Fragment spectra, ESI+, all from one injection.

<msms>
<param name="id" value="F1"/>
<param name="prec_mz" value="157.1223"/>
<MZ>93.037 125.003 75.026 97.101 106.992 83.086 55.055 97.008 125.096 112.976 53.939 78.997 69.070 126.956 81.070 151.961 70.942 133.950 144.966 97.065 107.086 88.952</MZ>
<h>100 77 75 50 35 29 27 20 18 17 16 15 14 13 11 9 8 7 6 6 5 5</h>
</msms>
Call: Ion formula probably C9H17O2+. Some main peaks are unassigned, so the spectrum may be mixed.

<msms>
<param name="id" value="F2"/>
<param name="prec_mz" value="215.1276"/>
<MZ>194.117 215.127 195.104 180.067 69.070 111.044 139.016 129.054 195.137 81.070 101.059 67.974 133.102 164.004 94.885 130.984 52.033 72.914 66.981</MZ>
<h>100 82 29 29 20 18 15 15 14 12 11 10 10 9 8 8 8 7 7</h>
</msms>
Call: Ion formula probably C11H19O4+. The call may need more than this one scan.

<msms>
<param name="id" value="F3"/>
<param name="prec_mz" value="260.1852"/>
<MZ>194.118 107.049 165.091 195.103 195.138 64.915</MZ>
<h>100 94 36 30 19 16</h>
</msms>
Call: Formula candidates: C13H26NO4+ (score 0.72, explains 76%). If C13H26NO4+: fragments: 195.138 C12H19O2+, 194.118 C11H16NO2+, 165.091 C10H13O2+, 107.049 C7H7O+.

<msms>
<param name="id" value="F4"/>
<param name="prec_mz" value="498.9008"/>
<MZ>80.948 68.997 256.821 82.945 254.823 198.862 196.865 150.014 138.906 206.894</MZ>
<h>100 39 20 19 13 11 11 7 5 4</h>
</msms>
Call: Reads as inorganic or metal-containing ion. (p = 0.80).

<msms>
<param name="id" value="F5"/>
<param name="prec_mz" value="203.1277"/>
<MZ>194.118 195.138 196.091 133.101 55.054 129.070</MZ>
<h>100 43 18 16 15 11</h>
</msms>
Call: Small ions: 55.054 C4H7+.

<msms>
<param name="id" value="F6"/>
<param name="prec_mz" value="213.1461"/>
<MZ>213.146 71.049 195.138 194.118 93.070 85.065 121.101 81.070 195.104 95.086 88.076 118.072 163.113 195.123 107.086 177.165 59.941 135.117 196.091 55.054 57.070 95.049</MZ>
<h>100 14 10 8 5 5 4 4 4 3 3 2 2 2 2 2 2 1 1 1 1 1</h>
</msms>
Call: Small ions: 57.070 C4H9+.

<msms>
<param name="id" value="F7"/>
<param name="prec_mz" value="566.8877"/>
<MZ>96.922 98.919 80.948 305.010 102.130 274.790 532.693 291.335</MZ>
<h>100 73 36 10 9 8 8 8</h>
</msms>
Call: Reads as inorganic or metal-containing ion. (p = 0.80).

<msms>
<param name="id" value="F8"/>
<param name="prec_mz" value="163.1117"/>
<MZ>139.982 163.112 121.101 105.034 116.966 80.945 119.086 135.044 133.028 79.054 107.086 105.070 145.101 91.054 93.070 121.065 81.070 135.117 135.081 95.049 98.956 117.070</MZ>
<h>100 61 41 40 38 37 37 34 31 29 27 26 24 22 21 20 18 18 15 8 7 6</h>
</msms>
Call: Ion formula probably C11H15O+. (p = 0.84).
Peak formulas, by exact mass: m/z 79.054 C6H7+ loss of C5H8O; m/z 81.070 C6H9+ loss of C5H6O; m/z 91.054 C7H7+ loss of C4H8O; m/z 93.070 C7H9+ loss of C4H6O; m/z 95.049 C6H7O+ loss of C5H8; m/z 105.034 C7H5O+ loss of C4H10; m/z 105.070 C8H9+ loss of C3H6O; m/z 107.086 C8H11+ loss of C3H4O; m/z 117.070 C9H9+ loss of C2H6O; m/z 119.086 C9H11+ loss of C2H4O; m/z 121.065 C8H9O+ loss of C3H6; m/z 121.101 C9H13+ loss of C2H2O; m/z 135.081 C9H11O+ loss of C2H4; m/z 135.117 C10H15+ loss of CO; m/z 145.101 C11H13+ loss of H2O; m/z 163.112 C11H15O+ (precursor)

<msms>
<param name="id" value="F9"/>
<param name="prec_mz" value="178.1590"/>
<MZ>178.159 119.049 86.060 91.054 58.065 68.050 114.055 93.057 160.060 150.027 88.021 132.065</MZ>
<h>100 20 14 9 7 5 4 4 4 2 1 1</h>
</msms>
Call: Likely formula C12H19N ([M+H]+, ion C12H20N+).

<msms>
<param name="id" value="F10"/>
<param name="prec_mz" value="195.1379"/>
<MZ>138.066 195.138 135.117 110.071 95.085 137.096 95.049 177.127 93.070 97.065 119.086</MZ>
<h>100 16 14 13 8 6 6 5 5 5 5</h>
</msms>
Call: Ion formula C12H19O2+; adduct and structure open.

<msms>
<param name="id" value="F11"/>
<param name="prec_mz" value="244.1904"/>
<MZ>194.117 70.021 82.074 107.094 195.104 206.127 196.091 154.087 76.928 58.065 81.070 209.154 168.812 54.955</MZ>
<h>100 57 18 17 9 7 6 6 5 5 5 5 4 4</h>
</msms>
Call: Small ions: 58.065 C3H8N+.

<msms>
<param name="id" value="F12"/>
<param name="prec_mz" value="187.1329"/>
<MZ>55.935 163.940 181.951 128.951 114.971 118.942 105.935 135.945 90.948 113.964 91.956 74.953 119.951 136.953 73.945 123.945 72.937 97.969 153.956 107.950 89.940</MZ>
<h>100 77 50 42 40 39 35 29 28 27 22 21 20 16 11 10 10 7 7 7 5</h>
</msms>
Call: Reads as inorganic or metal-containing ion. (p = 0.80).

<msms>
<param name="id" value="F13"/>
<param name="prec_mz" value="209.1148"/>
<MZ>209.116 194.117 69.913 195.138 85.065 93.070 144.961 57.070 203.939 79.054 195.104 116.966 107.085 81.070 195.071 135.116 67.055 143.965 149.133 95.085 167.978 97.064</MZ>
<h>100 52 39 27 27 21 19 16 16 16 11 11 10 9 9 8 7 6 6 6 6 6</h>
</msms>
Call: Ion formula probably C10H18NaO3+. The call may need more than this one scan.

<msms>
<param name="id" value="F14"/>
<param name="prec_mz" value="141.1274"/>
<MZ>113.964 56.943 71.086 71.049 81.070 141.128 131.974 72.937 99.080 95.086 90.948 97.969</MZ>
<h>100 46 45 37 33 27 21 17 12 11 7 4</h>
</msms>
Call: Likely formula C9H16O ([M+H]+, ion C9H17O+). Some main peaks are unassigned, so the spectrum may be mixed.

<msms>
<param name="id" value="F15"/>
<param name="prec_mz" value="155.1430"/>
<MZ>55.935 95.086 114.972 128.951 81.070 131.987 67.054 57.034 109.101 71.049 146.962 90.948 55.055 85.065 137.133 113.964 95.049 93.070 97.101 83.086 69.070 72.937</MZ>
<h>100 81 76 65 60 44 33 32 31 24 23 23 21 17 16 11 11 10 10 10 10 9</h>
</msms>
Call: Likely formula C10H18O ([M+H]+, ion C10H19O+).

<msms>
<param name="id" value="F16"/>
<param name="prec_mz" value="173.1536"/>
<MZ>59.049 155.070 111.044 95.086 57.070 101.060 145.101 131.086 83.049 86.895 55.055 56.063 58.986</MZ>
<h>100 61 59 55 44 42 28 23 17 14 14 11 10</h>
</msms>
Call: Likely formula C10H20O2 ([M+H]+, ion C10H21O2+). (p = 0.82).
Possible structures for C10H20O2 [M+H]+ (probability): Heptanal propyleneglycol acetal, CCCCCCC1OCC(C)O1: 0.22; CC=COC(C)COCCCC (in silico): 0.04; not listed: 0.74
Peak formulas, by exact mass: m/z 55.055 C4H7+ loss of C6H14O2; m/z 57.070 C4H9+ loss of C6H12O2; m/z 59.049 C3H7O+ loss of C7H14O; m/z 83.049 C5H7O+ loss of C5H14O; m/z 95.086 C7H11+ loss of C3H10O2; m/z 101.060 C5H9O2+ loss of C5H12

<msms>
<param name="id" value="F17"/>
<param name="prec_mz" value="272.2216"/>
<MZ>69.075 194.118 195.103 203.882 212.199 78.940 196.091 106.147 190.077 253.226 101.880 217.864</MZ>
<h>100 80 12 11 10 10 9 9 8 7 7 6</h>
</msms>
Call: Ion formula probably C15H30NO3+. Some main peaks are unassigned, so the spectrum may be mixed.

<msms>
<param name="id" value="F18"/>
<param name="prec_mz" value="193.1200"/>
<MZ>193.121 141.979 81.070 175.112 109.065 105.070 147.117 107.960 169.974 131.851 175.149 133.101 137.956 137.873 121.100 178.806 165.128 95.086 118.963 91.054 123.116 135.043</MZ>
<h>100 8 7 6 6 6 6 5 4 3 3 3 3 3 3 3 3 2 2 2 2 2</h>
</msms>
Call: Small ions: 133.101 C10H13+, 123.116 C9H15+, 95.086 C7H11+, 81.070 C6H9+.

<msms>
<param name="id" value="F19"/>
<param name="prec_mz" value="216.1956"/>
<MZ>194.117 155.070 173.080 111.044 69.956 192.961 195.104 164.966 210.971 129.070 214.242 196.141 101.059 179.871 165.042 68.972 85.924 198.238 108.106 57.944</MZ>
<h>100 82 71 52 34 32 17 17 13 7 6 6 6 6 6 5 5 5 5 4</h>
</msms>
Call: Ion formula probably C12H26NO2+. Some main peaks are unassigned, so the spectrum may be mixed.

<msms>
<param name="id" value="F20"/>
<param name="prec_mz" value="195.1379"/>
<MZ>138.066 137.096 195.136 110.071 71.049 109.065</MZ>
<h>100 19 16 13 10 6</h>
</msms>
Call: Ion formula C12H19O2+; adduct and structure open.

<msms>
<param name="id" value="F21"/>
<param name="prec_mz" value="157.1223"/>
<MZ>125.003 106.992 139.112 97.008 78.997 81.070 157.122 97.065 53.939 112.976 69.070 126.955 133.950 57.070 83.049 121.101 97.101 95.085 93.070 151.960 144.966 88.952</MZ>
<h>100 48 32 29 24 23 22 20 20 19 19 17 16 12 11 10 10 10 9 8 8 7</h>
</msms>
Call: Likely formula C9H16O2 ([M+H]+, ion C9H17O2+). Some main peaks are unassigned, so the spectrum may be mixed.

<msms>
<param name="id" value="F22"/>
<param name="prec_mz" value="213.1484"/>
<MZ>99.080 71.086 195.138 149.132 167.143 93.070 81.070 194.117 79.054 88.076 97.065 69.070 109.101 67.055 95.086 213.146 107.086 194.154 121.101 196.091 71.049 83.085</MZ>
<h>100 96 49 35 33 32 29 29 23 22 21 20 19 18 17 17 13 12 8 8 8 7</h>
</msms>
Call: Likely formula C12H20O3 ([M+H]+, ion C12H21O3+). (p = 0.78).
Peak formulas, by exact mass: m/z 67.055 C5H7+ loss of C7H14O3; m/z 69.070 C5H9+ loss of C7H12O3; m/z 71.049 C4H7O+ loss of C8H14O2; m/z 71.086 C5H11+ loss of C7H10O3; m/z 79.054 C6H7+ loss of C6H14O3; m/z 81.070 C6H9+ loss of C6H12O3; m/z 83.085 C6H11+ loss of C6H10O3; m/z 93.070 C7H9+ loss of C5H12O3; m/z 95.086 C7H11+ loss of C5H10O3; m/z 97.065 C6H9O+ loss of C6H12O2; m/z 99.080 C6H11O+ loss of C6H10O2; m/z 107.086 C8H11+ loss of C4H10O3; m/z 109.101 C8H13+ loss of C4H8O3; m/z 121.101 C9H13+ loss of C3H8O3; m/z 149.132 C11H17+ loss of CH2O2 + H2O; m/z 167.143 C11H19O+ loss of CH2O2; m/z 195.138 C12H19O2+ loss of H2O
